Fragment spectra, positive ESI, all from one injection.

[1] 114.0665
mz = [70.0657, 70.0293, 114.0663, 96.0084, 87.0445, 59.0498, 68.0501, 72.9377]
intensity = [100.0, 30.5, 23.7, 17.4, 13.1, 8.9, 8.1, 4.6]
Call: Ion formula probably C4H8N3O+. Elutes at 0.7 min.

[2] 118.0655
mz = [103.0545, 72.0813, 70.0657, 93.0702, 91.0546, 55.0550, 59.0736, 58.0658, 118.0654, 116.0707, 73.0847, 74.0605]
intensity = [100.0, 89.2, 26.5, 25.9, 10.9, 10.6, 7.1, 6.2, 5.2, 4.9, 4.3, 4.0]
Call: Ion formula probably C8H8N+. May be an in-source fragment. Elutes at 0.7 min.

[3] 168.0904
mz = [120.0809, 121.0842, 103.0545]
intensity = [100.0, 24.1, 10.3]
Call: Low-mass fragments fit 120.0809 C8H10N+, 103.0545 C8H7+. Elutes at 0.7 min.

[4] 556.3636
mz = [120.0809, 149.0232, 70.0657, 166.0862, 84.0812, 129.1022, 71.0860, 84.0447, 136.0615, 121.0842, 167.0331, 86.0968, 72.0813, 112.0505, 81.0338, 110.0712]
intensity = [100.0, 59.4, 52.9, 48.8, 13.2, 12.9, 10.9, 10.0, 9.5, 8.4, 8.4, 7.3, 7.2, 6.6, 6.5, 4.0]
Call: Low-mass fragments fit 120.0809 C8H10N+, 112.0505 C4H6N3O+, 86.0968 C5H12N+, 84.0812 C5H10N+, 84.0447 C4H6NO+, 81.0338 C5H5O+, 72.0813 C4H10N+, 71.0860 C5H11+, 70.0657 C4H8N+. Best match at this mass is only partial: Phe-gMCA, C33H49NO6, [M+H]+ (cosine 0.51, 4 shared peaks). Elutes at 0.7 min.

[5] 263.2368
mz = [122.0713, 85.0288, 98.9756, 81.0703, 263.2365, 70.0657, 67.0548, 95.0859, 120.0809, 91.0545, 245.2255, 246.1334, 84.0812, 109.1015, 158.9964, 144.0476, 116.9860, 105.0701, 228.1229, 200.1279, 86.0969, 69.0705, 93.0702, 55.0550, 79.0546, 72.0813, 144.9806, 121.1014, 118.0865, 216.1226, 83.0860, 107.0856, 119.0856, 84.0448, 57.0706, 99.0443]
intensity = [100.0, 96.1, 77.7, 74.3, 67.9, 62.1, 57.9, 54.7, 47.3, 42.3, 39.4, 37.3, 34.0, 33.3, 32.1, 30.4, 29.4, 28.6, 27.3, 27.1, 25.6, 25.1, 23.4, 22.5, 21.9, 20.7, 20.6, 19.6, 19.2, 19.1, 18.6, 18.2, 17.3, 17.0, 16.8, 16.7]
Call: Low-mass fragments fit 121.1014 C9H13+, 119.0856 C9H11+, 109.1015 C8H13+, 107.0856 C8H11+, 105.0701 C8H9+, 95.0859 C7H11+, 93.0702 C7H9+, 91.0545 C7H7+, 83.0860 C6H11+, 81.0703 C6H9+, 79.0546 C6H7+, 69.0705 C5H9+, 67.0548 C5H7+, 57.0706 C4H9+, 55.0550 C4H7+. Elutes at 0.7 min.

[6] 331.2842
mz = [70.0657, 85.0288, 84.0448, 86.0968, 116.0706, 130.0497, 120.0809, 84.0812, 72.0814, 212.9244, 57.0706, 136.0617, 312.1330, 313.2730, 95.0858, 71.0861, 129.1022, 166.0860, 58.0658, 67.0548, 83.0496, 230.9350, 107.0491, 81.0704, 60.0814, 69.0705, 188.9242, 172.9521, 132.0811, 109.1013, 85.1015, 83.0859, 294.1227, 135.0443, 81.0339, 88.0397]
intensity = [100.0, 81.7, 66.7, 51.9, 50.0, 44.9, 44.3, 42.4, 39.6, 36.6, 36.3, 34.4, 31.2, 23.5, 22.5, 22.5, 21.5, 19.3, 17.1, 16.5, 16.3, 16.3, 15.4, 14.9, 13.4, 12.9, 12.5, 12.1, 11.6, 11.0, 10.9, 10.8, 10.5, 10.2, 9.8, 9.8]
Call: Low-mass fragments fit 132.0811 C9H10N+, 130.0497 C5H8NO3+, 120.0809 C8H10N+, 116.0706 C5H10NO2+, 109.1013 C8H13+, 95.0858 C7H11+, 88.0397 C3H6NO2+, 86.0968 C5H12N+, 85.1015 C6H13+, 85.0288 C4H5O2+, 84.0812 C5H10N+, 84.0448 C4H6NO+, 83.0859 C6H11+, 83.0496 C5H7O+, 81.0704 C6H9+, 81.0339 C5H5O+, 72.0814 C4H10N+, 71.0861 C5H11+, 70.0657 C4H8N+, 69.0705 C5H9+, 67.0548 C5H7+, 60.0814 C3H10N+, 58.0658 C3H8N+, 57.0706 C4H9+. Elutes at 0.7 min.

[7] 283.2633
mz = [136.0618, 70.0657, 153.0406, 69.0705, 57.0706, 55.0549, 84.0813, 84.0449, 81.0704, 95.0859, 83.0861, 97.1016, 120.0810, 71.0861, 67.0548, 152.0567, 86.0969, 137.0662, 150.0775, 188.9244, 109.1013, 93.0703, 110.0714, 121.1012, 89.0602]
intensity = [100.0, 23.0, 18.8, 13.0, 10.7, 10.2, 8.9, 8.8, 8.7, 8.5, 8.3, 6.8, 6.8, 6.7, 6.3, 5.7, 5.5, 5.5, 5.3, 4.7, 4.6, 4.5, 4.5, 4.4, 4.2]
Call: Low-mass fragments fit 97.1016 C7H13+, 95.0859 C7H11+, 83.0861 C6H11+, 81.0704 C6H9+, 71.0861 C5H11+, 70.0657 C4H8N+, 69.0705 C5H9+, 67.0548 C5H7+, 57.0706 C4H9+, 55.0549 C4H7+. Elutes at 0.7 min.

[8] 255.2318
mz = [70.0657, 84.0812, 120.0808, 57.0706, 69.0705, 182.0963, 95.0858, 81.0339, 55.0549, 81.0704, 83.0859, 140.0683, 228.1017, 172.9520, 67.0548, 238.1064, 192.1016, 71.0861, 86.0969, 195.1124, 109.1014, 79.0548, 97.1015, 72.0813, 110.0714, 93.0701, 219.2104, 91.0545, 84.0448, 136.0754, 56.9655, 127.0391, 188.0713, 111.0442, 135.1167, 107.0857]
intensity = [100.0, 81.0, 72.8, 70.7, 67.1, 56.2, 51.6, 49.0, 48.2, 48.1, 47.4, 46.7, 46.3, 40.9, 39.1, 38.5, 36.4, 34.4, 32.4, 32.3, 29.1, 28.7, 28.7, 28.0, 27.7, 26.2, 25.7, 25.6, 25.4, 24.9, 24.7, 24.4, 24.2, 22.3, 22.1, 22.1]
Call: Mass differences fit 2 H2O to 219.2104. Low-mass fragments fit 109.1014 C8H13+, 97.1015 C7H13+, 95.0858 C7H11+, 83.0859 C6H11+, 81.0704 C6H9+, 71.0861 C5H11+, 69.0705 C5H9+, 67.0548 C5H7+, 57.0706 C4H9+, 55.0549 C4H7+. Elutes at 0.7 min.

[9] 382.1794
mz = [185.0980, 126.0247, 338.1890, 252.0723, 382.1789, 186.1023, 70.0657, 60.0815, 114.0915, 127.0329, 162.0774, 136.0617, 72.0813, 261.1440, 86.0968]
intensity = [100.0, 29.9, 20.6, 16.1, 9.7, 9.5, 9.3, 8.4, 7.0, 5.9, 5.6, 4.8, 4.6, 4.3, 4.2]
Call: Likely metal adduct ion. Elutes at 0.7 min.

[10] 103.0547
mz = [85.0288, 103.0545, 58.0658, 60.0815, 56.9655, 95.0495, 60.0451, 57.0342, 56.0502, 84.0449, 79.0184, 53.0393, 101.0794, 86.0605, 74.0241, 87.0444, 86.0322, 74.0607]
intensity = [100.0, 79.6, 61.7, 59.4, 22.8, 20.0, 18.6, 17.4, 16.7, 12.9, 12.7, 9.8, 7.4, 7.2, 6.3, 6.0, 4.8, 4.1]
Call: Ion formula probably C8H7+. This spectrum alone may not be enough to confirm it. Some main peaks are unassigned, so the spectrum may be mixed. Elutes at 0.7 min.

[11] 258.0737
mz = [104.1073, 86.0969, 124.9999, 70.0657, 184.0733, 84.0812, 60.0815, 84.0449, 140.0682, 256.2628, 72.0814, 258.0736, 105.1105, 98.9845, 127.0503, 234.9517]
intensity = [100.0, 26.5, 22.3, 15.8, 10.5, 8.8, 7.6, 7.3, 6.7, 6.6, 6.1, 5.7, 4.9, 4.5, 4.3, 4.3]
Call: Composition C12H13NNaO4+; not identified further. Another ion of the same compound would help confirm this. Elutes at 0.7 min.

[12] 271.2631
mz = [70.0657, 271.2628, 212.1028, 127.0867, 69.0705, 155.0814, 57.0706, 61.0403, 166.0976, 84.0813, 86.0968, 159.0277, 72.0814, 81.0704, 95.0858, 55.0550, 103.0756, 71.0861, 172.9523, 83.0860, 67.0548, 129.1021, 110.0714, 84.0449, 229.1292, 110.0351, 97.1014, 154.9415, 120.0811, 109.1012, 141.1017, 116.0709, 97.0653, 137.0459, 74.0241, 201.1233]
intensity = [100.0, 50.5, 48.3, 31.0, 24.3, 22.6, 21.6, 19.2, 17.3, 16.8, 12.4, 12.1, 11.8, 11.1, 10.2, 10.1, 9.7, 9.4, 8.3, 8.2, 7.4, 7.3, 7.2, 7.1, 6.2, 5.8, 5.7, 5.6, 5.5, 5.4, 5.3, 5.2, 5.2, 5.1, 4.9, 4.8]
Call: Low-mass fragments fit 103.0756 C5H11O2+, 97.1014 C7H13+, 83.0860 C6H11+, 71.0861 C5H11+, 70.0657 C4H8N+, 69.0705 C5H9+, 67.0548 C5H7+, 57.0706 C4H9+, 55.0550 C4H7+. Elutes at 0.7 min.

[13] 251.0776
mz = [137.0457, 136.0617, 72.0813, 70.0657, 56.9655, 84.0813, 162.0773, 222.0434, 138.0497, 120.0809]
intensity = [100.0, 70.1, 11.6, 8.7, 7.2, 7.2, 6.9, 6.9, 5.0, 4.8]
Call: Likely formula C10H10N4O4 ([M+H]+, ion C10H11N4O4+). A better scan would help confirm this. Elutes at 0.8 min.
Peaks:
- m/z 137.0457 C5H5N4O+
- m/z 120.0809 C8H10N+
- m/z 70.0657 C4H8N+
Candidates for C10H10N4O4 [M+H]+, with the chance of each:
- O=c1[nH]cnc2c1ncn2C1OC(CO)=CC1O: 0.08
- O=c1[nH]cnc2c1ncn2C1C=C(O)C(CO)O1 (in silico): 0.04
- other: 0.88

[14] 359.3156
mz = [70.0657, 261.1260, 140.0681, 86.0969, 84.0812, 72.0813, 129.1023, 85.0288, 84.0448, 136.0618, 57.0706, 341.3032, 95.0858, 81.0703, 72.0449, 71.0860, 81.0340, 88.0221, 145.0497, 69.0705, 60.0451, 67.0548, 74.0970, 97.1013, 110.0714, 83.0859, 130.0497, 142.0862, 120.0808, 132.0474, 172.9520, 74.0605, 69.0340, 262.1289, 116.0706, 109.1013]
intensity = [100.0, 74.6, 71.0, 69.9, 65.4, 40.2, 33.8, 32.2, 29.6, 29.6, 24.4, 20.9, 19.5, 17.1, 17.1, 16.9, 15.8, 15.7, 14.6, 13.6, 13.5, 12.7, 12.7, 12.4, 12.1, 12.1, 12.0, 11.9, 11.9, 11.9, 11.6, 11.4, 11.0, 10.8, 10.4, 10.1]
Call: Low-mass fragments fit 130.0497 C5H8NO3+, 120.0808 C8H10N+, 116.0706 C5H10NO2+, 110.0714 C5H8N3+, 109.1013 C8H13+, 97.1013 C7H13+, 95.0858 C7H11+, 86.0969 C5H12N+, 85.0288 C4H5O2+, 84.0812 C5H10N+, 84.0448 C4H6NO+, 83.0859 C6H11+, 81.0703 C6H9+, 81.0340 C5H5O+, 74.0970 C4H12N+, 74.0605 C3H8NO+, 72.0813 C4H10N+, 72.0449 C3H6NO+, 71.0860 C5H11+, 70.0657 C4H8N+, 69.0705 C5H9+, 69.0340 C4H5O+, 67.0548 C5H7+, 60.0451 C2H6NO+, 57.0706 C4H9+. Elutes at 0.8 min.

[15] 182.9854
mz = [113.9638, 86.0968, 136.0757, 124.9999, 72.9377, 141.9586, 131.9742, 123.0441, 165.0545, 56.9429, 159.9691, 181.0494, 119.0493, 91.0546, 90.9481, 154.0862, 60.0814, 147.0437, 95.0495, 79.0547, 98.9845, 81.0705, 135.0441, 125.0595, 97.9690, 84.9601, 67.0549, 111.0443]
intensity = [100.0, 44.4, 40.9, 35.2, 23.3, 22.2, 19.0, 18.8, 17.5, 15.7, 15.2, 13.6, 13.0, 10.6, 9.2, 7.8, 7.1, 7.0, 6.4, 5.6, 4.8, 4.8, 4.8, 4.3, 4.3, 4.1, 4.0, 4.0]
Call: Likely iron adduct ion: FeC5H7N2O2+. Elutes at 0.8 min.

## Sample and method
Species: Mus musculus
Acquired on: Q Exactive Plus
Study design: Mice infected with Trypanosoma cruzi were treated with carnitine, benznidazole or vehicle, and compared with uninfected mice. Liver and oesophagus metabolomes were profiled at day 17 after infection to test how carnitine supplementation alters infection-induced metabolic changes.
Health: acute Chagas disease
Material: liver
Method: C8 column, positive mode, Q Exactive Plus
Treatment: infected, carnitine
Strain: C3H/HeJ
Time: 17 days after infection
Dataset: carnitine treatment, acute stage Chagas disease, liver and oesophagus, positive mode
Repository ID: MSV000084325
